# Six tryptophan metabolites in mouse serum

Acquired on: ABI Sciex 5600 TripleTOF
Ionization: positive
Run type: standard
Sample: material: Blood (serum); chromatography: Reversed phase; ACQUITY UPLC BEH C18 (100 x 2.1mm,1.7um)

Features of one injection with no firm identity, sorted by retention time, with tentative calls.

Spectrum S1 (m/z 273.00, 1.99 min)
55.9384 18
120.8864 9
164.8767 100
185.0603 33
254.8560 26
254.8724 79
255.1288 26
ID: Reads as inorganic or metal-containing ion. This scan alone may not settle the call.

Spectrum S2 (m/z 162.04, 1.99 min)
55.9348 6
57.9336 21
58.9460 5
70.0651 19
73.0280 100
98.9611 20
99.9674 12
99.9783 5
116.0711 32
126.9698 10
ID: No formula scored well. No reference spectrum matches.

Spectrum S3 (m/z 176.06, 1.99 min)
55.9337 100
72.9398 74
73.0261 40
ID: Reads as inorganic or metal-containing ion. This scan alone may not settle the call.

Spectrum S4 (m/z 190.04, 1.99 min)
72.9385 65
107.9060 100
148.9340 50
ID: Reads as inorganic or metal-containing ion. This scan alone may not settle the call.

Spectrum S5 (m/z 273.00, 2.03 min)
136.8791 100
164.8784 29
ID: Reads as inorganic or metal-containing ion. This scan alone may not settle the call.

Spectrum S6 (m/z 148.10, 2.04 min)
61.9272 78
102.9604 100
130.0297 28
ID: Reads as inorganic or metal-containing ion. This scan alone may not settle the call.

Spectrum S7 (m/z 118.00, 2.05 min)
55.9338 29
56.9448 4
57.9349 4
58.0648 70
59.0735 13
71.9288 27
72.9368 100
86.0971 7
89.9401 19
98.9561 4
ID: Reads as inorganic or metal-containing ion.

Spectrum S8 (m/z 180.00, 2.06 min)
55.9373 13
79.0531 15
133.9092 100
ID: Reads as inorganic or metal-containing ion. This scan alone may not settle the call.
